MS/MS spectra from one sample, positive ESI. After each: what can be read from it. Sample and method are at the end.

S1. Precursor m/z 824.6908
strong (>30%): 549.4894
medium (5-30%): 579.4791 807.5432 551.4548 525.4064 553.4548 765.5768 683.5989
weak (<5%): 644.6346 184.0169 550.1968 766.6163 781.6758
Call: Best ion formula, uncertain: C49H94NO8+. A better scan would help confirm this. Retention time: 3581 s.

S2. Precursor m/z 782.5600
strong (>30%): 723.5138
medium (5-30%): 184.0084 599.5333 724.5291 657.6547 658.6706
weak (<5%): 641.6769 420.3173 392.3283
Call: A weak lead: PC 34:1, C42H82NO8P, [M+Na]+. A better scan would help confirm this. Retention time: 3590 s.

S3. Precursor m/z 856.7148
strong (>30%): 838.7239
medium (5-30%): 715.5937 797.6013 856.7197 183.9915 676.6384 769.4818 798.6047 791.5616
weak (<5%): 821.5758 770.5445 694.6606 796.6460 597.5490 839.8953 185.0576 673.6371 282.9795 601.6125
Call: Best ion formula, uncertain: C50H98NO9+. A better scan would help confirm this. Much of the strong signal is not assigned to this ion. Retention time: 3592 s.

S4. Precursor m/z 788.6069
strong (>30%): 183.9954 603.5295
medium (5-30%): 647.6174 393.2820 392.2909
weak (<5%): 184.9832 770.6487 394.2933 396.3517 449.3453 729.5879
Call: Best ion formula, uncertain: C44H87NO8P+. A better scan would help confirm this. Retention time: 3595 s.

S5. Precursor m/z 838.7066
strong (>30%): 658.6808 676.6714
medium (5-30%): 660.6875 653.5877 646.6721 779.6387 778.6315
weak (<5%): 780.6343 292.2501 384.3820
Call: Ion C50H96NO8+, likely [M+H]+ of C50H95NO8; structure open. A better scan would help confirm this. Retention time: 3597 s.
Fragment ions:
  676.6714 C48H86N+ (loss of C2H10O8)
  658.6808 C45H88NO+ (loss of C5H8O7)

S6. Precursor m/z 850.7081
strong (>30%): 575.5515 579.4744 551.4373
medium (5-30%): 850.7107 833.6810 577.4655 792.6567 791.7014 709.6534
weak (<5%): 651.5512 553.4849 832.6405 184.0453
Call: Best ion formula, uncertain: C51H96NO8+. A better scan would help confirm this. Retention time: 3600 s.

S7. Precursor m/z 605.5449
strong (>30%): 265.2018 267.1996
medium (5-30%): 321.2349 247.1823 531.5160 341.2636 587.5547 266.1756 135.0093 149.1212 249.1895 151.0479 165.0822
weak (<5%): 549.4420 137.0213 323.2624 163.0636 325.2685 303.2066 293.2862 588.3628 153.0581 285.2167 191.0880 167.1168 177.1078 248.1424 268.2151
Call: Composition C39H73O4+; not identified further. A better scan would help confirm this. Retention time: 3603 s.

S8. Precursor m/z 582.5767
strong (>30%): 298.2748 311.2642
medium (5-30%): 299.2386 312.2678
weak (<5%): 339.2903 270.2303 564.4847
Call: Best ion formula, uncertain: C37H76NO3+. A better scan would help confirm this. Retention time: 3606 s.

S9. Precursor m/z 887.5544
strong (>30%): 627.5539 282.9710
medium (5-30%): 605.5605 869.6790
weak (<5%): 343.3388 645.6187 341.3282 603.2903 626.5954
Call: A weak lead: PI 38:4, C47H83O13P, [M+H]+. A better scan would help confirm this. Retention time: 3607 s.
Fragment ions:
  627.5539 C38H75O6+

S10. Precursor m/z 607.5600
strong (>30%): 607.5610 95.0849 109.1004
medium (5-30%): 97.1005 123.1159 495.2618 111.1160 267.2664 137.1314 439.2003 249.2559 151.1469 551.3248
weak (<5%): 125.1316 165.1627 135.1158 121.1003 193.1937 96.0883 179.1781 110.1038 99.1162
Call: Composition C39H75O4+; not identified further. Likely class: Glycerolipids. Retention time: 3612 s.
Fragment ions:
  607.5610 C39H75O4+ precursor
  267.2664 C18H35O+
  249.2559 C18H33+
  165.1627 C12H21+
  151.1469 C11H19+
  137.1314 C10H17+
  135.1158 C10H15+
  125.1316 C9H17+
  123.1159 C9H15+
  111.1160 C8H15+
  109.1004 C8H13+
  97.1005 C7H13+
  95.0849 C7H11+

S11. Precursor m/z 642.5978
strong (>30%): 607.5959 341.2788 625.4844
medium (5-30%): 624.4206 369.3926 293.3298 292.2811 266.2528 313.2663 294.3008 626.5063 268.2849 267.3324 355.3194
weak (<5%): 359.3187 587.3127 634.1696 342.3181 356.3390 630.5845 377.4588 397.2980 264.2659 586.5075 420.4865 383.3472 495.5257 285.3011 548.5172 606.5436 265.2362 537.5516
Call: Best ion formula, uncertain: C39H80NO5+. Much of the strong signal is not assigned to this ion. Retention time: 3618 s.

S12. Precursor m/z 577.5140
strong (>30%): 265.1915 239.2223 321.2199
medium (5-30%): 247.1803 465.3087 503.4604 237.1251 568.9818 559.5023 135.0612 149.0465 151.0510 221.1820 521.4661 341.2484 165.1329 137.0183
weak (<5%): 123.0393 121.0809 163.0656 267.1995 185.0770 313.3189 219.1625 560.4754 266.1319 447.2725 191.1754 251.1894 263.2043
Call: Best ion formula, uncertain: C37H69O4+. A better scan would help confirm this. Retention time: 3620 s.

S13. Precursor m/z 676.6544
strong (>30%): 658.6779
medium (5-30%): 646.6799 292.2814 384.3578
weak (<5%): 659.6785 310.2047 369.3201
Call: Reads as inorganic or metal-containing ion. Retention time: 3621 s.

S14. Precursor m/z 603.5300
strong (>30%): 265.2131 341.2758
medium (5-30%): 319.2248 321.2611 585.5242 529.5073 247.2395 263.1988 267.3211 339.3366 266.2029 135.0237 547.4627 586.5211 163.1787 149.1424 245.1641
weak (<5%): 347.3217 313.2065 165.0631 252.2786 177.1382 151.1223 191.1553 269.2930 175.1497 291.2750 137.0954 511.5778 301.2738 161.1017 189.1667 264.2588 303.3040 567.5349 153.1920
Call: Best ion formula, uncertain: C39H71O4+. Retention time: 3628 s.
Fragment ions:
  319.2248 C20H31O3+
  265.2131 C17H29O2+
  263.1988 C17H27O2+
  247.2395 C18H31+

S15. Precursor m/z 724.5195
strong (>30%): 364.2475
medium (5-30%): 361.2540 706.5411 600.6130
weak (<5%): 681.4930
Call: Composition C41H75NO7P+; not identified further. A better scan would help confirm this. Retention time: 3632 s.

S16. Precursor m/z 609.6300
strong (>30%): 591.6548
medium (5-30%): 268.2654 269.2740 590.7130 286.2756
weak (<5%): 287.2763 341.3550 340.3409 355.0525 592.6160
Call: Reads as inorganic or metal-containing ion. Retention time: 3633 s.

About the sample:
Organism or sample type: Homo sapiens
Instrument: LTQ Orbitrap Velos
Preparation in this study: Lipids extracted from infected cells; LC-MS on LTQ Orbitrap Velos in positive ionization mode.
Strain: 2B4
Dose: MOI 5
Material: cells
Treatment: mock infection
Method: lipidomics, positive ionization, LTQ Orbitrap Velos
Time: 12 h post-infection
Project: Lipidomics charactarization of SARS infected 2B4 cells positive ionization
Keywords: proteomics
